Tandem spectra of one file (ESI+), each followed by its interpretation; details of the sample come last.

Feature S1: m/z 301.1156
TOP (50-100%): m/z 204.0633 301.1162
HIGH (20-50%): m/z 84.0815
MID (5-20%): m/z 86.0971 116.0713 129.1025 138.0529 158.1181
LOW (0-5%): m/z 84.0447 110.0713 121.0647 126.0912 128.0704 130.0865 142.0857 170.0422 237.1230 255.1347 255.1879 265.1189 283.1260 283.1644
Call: Ion C14H18N2NaO4+, likely [M+Na]+ of C14H18N2O4; structure open. Class: Carboxylic acids and derivatives. Estimated probability 0.80. Observed at 1.9 min.
Fragment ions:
- 84.0447 = C4H6NO+
- 84.0815 = C5H10N+
- 86.0971 = C5H12N+
- 116.0713 = C5H10NO2+
- 121.0647 = C8H9O+
- 126.0912 = C7H12NO+
- 128.0704 = C6H10NO2+
- 129.1025 = C6H13N2O+
- 130.0865 = C6H12NO2+
- 138.0529 = C5H9NNaO2+
- 142.0857 = C7H12NO2+
- 158.1181 = C8H16NO2+
- 204.0633 = C9H11NNaO3+
- 237.1230 = C12H17N2O3+
- 301.1162 = C14H18N2NaO4+ (precursor)
Possible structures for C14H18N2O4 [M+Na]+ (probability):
- prolyltyrosine, O=C(O)C(Cc1ccc(O)cc1)NC(=O)C1CCCN1: 0.33
- tyrosyl-proline, NC(Cc1ccc(O)cc1)C(=O)N1CCCC1C(=O)O: 0.03
- none of these: 0.64

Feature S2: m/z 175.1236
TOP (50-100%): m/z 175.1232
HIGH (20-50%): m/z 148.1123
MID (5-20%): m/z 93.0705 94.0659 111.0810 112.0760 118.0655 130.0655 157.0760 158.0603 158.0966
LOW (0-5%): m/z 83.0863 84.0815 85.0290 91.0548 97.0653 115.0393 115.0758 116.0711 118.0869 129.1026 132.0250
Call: Tentative composition C11H15N2+. Estimated probability 0.75. Observed at 1.9 min.
Fragment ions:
- 83.0863 = C6H11+
- 84.0815 = C5H10N+
- 91.0548 = C7H7+
- 93.0705 = C7H9+
- 94.0659 = C6H8N+
- 118.0655 = C8H8N+
- 130.0655 = C9H8N+
- 148.1123 = C10H14N+
- 158.0966 = C11H12N+
- 175.1232 = C11H15N2+ (precursor)

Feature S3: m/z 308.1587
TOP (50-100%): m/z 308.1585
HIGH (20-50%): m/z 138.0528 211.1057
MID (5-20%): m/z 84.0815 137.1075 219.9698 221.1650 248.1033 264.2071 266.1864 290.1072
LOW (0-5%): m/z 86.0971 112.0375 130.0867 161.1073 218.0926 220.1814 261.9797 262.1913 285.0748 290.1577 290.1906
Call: Ion C13H23N3NaO4+, likely [M+Na]+ of C13H23N3O4; structure open. Estimated probability 0.72. Observed at 1.5 min.
Fragment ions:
- 84.0815 = C5H10N+
- 86.0971 = C5H12N+
- 112.0375 = C3H7NNaO2+
- 130.0867 = C6H12NO2+
- 137.1075 = C8H13N2+
- 138.0528 = C5H9NNaO2+
- 161.1073 = C10H13N2+
- 211.1057 = C8H16N2NaO3+
- 221.1650 = C13H21N2O+
- 248.1033 = C12H17NaO4+•
- 308.1585 = C13H23N3NaO4+ (precursor)
Possible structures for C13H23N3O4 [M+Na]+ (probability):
- Ala-Val-Pro, CC(N)C(=O)NC(C(=O)N1CCCC1C(=O)O)C(C)C: 0.23
- none of these: 0.77

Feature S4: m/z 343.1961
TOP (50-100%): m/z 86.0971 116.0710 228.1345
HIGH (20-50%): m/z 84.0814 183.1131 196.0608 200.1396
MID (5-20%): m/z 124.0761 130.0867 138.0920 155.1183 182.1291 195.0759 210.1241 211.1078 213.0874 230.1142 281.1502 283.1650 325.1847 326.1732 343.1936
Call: [M+H]+ of C15H26N4O5; a weak lead is Leu-Asn-Pro, CC(C)CC(N)C(=O)NC(CC(N)=O)C(=O)N1CCCC1C(=O)O or something close to it. Class: Polypeptides. Estimated probability 0.51. Observed at 1.8 min.
Fragment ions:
- 84.0814 = C5H10N+
- 86.0971 = C5H12N+
- 116.0710 = C5H10NO2+
- 124.0761 = C7H10NO+
- 130.0867 = C6H12NO2+
- 138.0920 = C8H12NO+
- 155.1183 = C8H15N2O+
- 182.1291 = C9H16N3O+
- 183.1131 = C9H15N2O2+
- 195.0759 = C9H11N2O3+
- 196.0608 = C9H10NO4+
- 200.1396 = C9H18N3O2+
- 210.1241 = C10H16N3O2+
- 211.1078 = C10H15N2O3+
- 213.0874 = C9H13N2O4+
- 228.1345 = C10H18N3O3+
- 230.1142 = C9H16N3O4+
- 281.1502 = C14H21N2O4+
- 283.1650 = C14H23N2O4+
- 326.1732 = C15H24N3O5+
Possible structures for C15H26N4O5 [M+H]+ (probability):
- Leu-Asn-Pro, CC(C)CC(N)C(=O)NC(CC(N)=O)C(=O)N1CCCC1C(=O)O: 0.51
- Ile-Asn-Pro, CCC(C)C(N)C(=O)NC(CC(N)=O)C(=O)N1CCCC1C(=O)O: 0.08
- none of these: 0.41

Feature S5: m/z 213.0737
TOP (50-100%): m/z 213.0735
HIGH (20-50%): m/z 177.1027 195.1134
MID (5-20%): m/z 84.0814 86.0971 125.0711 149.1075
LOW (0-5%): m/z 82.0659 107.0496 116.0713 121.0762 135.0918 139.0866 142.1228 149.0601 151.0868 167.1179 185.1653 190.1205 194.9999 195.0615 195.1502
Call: Fragments with one fitting formula: 121.0762 C7H9N2+, 82.0659 C5H8N+. Observed at 1.8 min.

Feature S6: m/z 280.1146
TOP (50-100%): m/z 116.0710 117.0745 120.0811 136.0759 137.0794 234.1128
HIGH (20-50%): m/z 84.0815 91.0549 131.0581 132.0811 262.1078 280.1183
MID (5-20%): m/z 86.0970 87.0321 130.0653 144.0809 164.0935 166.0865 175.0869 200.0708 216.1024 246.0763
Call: Fragments with one fitting formula: 164.0935 C7H10N5+, 144.0809 C10H10N+, 136.0759 C8H10NO+, 130.0653 C9H8N+, 120.0811 C8H10N+, 116.0710 C5H10NO2+, 91.0549 C7H7+, 86.0970 C5H12N+, 84.0815 C5H10N+. Often a marker: 136.0759 (tyrosine immonium), 120.0811 (phenylalanine immonium), 91.0549 (benzyl or tropylium); isomers are possible. Observed at 1.6 min.

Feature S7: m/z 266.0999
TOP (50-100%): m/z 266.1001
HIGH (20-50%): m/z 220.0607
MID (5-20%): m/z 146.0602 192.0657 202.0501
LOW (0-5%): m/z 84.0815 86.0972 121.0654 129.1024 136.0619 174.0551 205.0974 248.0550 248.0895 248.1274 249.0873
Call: Tentative composition C11H17NNaO5+. Another ion of the same compound would help confirm this. Observed at 1.9 min.

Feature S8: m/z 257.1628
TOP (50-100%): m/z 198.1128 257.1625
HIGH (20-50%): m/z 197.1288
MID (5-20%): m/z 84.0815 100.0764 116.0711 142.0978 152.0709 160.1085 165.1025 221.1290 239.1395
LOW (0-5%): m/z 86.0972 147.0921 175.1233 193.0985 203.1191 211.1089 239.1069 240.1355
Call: Fragments with one fitting formula: 160.1085 C6H14N3O2+, 152.0709 C8H10NO2+, 142.0978 C6H12N3O+, 116.0711 C5H10NO2+, 100.0764 C5H10NO+, 84.0815 C5H10N+. Observed at 1.7 min.

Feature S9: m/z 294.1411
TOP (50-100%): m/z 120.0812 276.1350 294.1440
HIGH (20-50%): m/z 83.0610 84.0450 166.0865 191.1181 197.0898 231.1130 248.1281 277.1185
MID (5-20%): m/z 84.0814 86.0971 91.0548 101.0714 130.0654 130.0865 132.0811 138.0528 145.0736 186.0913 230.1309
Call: Fragments with one fitting formula: 130.0865 C6H12NO2+, 120.0812 C8H10N+, 101.0714 C4H9N2O+, 91.0548 C7H7+, 86.0971 C5H12N+, 84.0814 C5H10N+, 84.0450 C4H6NO+, 83.0610 C4H7N2+. Often a marker: 120.0812 (phenylalanine immonium), 84.0450 (glutamate or glutamine fragment); isomers are possible. Observed at 2.0 min.

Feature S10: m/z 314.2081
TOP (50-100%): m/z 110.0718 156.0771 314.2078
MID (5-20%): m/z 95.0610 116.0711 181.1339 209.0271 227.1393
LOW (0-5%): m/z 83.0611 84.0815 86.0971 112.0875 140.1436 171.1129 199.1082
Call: Tentative composition C15H28N3O4+. Another ion of the same compound would help confirm this. Estimated probability 0.73. Observed at 1.7 min.
Fragment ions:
- 83.0611 = C4H7N2+
- 84.0815 = C5H10N+
- 86.0971 = C5H12N+
- 95.0610 = C5H7N2+
- 110.0718 = C5H8N3+
- 112.0875 = C5H10N3+
- 116.0711 = C5H10NO2+
- 140.1436 = C9H18N+
- 156.0771 = C6H10N3O2+
- 171.1129 = C8H15N2O2+
- 181.1339 = C10H17N2O+
- 199.1082 = C9H15N2O3+
- 227.1393 = C11H19N2O3+
- 314.2078 = C15H28N3O4+ (precursor)

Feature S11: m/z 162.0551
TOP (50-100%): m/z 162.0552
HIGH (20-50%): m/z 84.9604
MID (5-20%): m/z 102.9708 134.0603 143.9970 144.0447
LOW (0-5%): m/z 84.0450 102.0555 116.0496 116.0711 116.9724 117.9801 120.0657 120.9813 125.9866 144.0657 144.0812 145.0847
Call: Ion C9H8NO2+, likely [M+H]+ of C9H7NO2; structure open. Observed at 1.7 min.

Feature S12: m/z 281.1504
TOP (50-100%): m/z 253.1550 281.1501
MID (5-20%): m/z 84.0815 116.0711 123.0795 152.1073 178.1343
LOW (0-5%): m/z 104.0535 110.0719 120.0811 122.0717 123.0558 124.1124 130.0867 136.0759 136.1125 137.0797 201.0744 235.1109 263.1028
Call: Tentatively 2-(5-aminopentanoylamino)-3-(4-hydroxyphenyl)propanoic acid, NCCCCC(=O)NC(Cc1ccc(O)cc1)C(=O)O (C14H20N2O4, [M+H]+). This scan alone may not settle the call. Estimated probability 0.51. Observed at 1.7 min.
Fragment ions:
- 84.0815 = C5H10N+
- 116.0711 = C5H10NO2+
- 120.0811 = C8H10N+
- 123.0558 = C6H7N2O+
- 124.1124 = C8H14N+
- 136.0759 = C8H10NO+
- 136.1125 = C9H14N+
- 152.1073 = C9H14NO+
- 253.1550 = C13H21N2O3+
- 281.1501 = C14H21N2O4+ (precursor)
Possible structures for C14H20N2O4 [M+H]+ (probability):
- 2-(5-aminopentanoylamino)-3-(4-hydroxyphenyl)propanoic acid, NCCCCC(=O)NC(Cc1ccc(O)cc1)C(=O)O: 0.51
- none of these: 0.49

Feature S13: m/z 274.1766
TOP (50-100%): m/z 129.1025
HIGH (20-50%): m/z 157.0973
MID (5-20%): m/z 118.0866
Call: [M+H]+ of C12H23N3O4; a weak lead is Gly-Val-Val, CC(C)C(NC(=O)C(NC(=O)CN)C(C)C)C(=O)O or something close to it. Estimated probability 0.62. Observed at 1.9 min.
Fragment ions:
- 118.0866 = C5H12NO2+
- 129.1025 = C6H13N2O+
- 157.0973 = C7H13N2O2+
Possible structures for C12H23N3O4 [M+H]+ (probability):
- Gly-Val-Val, CC(C)C(NC(=O)C(NC(=O)CN)C(C)C)C(=O)O: 0.62
- none of these: 0.38

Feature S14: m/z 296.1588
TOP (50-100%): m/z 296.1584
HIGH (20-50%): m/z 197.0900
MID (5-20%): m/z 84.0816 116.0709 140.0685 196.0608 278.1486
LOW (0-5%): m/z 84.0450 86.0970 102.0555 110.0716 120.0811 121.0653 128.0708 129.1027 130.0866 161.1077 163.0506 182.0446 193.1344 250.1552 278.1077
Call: [M+Na]+ of C12H23N3O4; a weak lead is Gly-Val-Val, CC(C)C(NC(=O)C(NC(=O)CN)C(C)C)C(=O)O or something close to it. Another ion of the same compound would help confirm this. Estimated probability 0.54. Observed at 1.8 min.
Fragment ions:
- 84.0450 = C4H6NO+
- 84.0816 = C5H10N+
- 86.0970 = C5H12N+
- 102.0555 = C4H8NO2+
- 110.0716 = C5H8N3+
- 116.0709 = C5H10NO2+
- 120.0811 = C8H10N+
- 121.0653 = C8H9O+
- 128.0708 = C6H10NO2+
- 129.1027 = C6H13N2O+
- 130.0866 = C6H12NO2+
- 140.0685 = C5H11NNaO2+
- 161.1077 = C10H13N2+
- 193.1344 = C11H17N2O+
- 197.0900 = C7H14N2NaO3+
- 278.1486 = C12H21N3NaO3+
- 296.1584 = C12H23N3NaO4+ (precursor)

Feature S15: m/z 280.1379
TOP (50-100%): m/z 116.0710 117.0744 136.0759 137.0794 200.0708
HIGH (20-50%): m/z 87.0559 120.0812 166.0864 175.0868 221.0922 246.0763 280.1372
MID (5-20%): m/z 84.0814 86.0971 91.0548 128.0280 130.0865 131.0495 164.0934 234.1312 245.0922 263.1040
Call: [M+H]+ of C14H18N2O4; a weak lead is tyrosyl-proline, NC(Cc1ccc(O)cc1)C(=O)N1CCCC1C(=O)O or something close to it. The selected precursor is its M+1 isotope peak. Estimated probability 0.61. Observed at 1.8 min.

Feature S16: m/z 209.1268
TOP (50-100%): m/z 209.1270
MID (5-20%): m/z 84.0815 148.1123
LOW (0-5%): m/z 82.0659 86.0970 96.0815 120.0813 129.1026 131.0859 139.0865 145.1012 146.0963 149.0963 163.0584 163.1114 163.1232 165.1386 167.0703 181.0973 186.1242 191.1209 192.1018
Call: Fragments with one fitting formula: 165.1386 C10H17N2+, 163.1232 C10H15N2+, 149.0963 C10H13O+, 148.1123 C10H14N+, 146.0963 C10H12N+, 129.1026 C6H13N2O+, 96.0815 C6H10N+, 86.0970 C5H12N+, 84.0815 C5H10N+, 82.0659 C5H8N+. Often a marker: 84.0815 (lysine or pipecolate immonium); isomers are possible. Observed at 2.0 min.

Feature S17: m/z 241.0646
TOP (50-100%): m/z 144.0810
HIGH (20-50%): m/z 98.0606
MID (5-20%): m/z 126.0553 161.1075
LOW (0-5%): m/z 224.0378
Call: Likely 2-(1H-indol-3-yl)ethylsulfamic acid, O=S(=O)(O)NCCc1c[nH]c2ccccc12 (C10H12N2O3S, [M+H]+). Estimated probability 0.74. Observed at 2.0 min.
Fragment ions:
- 98.0606 = C5H8NO+
- 126.0553 = C6H8NO2+
- 144.0810 = C10H10N+ (*CCc1c[nH]c2ccccc12)
- 161.1075 = C10H13N2+ (*NCCc1c[nH]c2ccccc12)
- 224.0378 = C10H10NO3S+
Possible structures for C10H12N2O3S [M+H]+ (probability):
- 2-(1H-indol-3-yl)ethylsulfamic acid, O=S(=O)(O)NCCc1c[nH]c2ccccc12: 0.74
- none of these: 0.26

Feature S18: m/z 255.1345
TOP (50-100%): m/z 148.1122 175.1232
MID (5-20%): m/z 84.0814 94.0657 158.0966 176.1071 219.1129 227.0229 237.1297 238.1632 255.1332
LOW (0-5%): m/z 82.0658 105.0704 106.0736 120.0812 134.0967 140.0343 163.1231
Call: Tentatively pyrraline, NC(CCCCn1c(C=O)ccc1CO)C(=O)O (C12H18N2O4, [M+H]+). Class: Carboxylic acids and derivatives. Estimated probability 0.69. Observed at 1.9 min.
Fragment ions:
- 84.0814 = C5H10N+
- 94.0657 = C6H8N+
- 148.1122 = C10H14N+
- 158.0966 = C11H12N+
- 175.1232 = C11H15N2+
- 176.1071 = C11H14NO+
- 219.1129 = C12H15N2O2+
- 255.1332 = C12H19N2O4+ (precursor)
Possible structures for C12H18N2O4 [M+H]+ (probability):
- pyrraline, NC(CCCCn1c(C=O)ccc1CO)C(=O)O: 0.69
- NC(CCCCc1cc(CO)[nH]c1C=O)C(=O)O: 0.04
- none of these: 0.27

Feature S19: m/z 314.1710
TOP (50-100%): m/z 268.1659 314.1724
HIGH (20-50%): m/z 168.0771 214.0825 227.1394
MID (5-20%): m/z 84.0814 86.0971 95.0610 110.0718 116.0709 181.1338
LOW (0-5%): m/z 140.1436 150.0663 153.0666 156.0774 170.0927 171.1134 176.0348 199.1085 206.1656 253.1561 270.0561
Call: Tentative composition C14H24N3O5+. This spectrum alone may not be enough to confirm it. Estimated probability 0.70. Observed at 1.8 min.
Fragment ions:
- 84.0814 = C5H10N+
- 86.0971 = C5H12N+
- 95.0610 = C5H7N2+
- 110.0718 = C5H8N3+
- 116.0709 = C5H10NO2+
- 140.1436 = C9H18N+
- 150.0663 = C7H8N3O+
- 153.0666 = C7H9N2O2+
- 156.0774 = C6H10N3O2+
- 168.0771 = C7H10N3O2+
- 170.0927 = C7H12N3O2+
- 171.1134 = C8H15N2O2+
- 181.1338 = C10H17N2O+
- 199.1085 = C9H15N2O3+
- 206.1656 = C12H20N3+
- 214.0825 = C8H12N3O4+
- 227.1394 = C11H19N2O3+
- 253.1561 = C13H21N2O3+
- 268.1659 = C13H22N3O3+
- 314.1724 = C14H24N3O5+ (precursor)
Possible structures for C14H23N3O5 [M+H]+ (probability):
- Pro-Pro-Thr, CC(O)C(NC(=O)C1CCCN1C(=O)C1CCCN1)C(=O)O: 0.41
- none of these: 0.59

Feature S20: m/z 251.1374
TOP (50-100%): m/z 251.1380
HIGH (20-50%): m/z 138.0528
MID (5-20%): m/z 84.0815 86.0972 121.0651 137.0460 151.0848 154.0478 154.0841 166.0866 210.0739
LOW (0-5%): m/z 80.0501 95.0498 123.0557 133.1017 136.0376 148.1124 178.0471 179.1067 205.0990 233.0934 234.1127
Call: Ion C11H20N2NaO3+, likely [M+Na]+ of C11H20N2O3; structure open. Class: Carboxylic acids and derivatives. Another ion of the same compound would help confirm this. Estimated probability 0.80. Observed at 1.9 min.
Fragment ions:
- 80.0501 = C5H6N+
- 84.0815 = C5H10N+
- 86.0972 = C5H12N+
- 95.0498 = C6H7O+
- 121.0651 = C8H9O+
- 123.0557 = C6H7N2O+
- 133.1017 = C10H13+
- 136.0376 = C5H7NNaO2+
- 138.0528 = C5H9NNaO2+
- 148.1124 = C10H14N+
- 151.0848 = C6H12N2NaO+
- 154.0478 = C5H9NNaO3+
- 154.0841 = C6H13NNaO2+
- 166.0866 = C9H12NO2+
- 178.0471 = C7H9NNaO3+
- 179.1067 = C11H15O2+
- 251.1380 = C11H20N2NaO3+ (precursor)

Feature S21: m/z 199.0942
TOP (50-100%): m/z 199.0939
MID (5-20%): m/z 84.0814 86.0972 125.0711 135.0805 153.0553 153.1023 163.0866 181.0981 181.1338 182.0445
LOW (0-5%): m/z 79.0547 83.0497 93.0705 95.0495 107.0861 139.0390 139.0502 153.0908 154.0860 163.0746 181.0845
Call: Losses from the precursor: H2O to 181.0845. Fragments with one fitting formula: 153.0553 C8H9O3+, 139.0502 C6H7N2O2+. Observed at 1.6 min.

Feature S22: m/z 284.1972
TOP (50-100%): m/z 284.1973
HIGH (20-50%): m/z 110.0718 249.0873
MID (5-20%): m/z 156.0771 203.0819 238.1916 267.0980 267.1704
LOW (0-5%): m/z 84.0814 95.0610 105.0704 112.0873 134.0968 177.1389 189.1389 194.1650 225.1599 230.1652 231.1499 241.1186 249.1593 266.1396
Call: Ion C14H26N3O3+, likely [M+H]+ of C14H25N3O3; structure open. Class: Carboxylic acids and derivatives. Estimated probability 0.87. Observed at 1.9 min.
Fragment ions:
- 84.0814 = C5H10N+
- 95.0610 = C5H7N2+
- 105.0704 = C8H9+
- 110.0718 = C5H8N3+
- 112.0873 = C5H10N3+
- 134.0968 = C9H12N+
- 156.0771 = C6H10N3O2+
- 177.1389 = C11H17N2+
- 189.1389 = C12H17N2+
- 194.1650 = C11H20N3+
- 225.1599 = C12H21N2O2+
- 230.1652 = C14H20N3+
- 231.1499 = C14H19N2O+
- 238.1916 = C13H24N3O+
- 249.1593 = C14H21N2O2+
- 267.1704 = C14H23N2O3+
- 284.1973 = C14H26N3O3+ (precursor)

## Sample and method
Sample origin: Mus musculus
MS platform: Q Exactive
Preparation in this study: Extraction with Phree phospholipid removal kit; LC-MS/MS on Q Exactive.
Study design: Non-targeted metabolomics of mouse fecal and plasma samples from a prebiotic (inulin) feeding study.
Sample: material: feces; extract: Phree phospholipid removal kit; treatment: inulin prebiotic
Study: Plasma and Fecal Samples
Tags: metabolomics, plasma
Repository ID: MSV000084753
